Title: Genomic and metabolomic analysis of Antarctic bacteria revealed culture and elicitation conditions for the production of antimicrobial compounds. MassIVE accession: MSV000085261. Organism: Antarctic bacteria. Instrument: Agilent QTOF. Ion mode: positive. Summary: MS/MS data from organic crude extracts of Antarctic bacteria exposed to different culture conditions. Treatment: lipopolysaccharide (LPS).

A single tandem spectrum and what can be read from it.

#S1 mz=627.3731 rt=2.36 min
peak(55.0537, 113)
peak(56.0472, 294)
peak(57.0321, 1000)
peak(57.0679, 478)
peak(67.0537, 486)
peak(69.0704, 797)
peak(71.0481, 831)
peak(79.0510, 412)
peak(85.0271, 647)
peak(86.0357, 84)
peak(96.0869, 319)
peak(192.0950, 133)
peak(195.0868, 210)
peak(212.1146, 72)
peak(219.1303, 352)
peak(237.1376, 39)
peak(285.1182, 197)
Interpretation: Low-mass fragments fit 69.0704 C5H9+, 57.0321 C3H5O+, 55.0537 C4H7+.
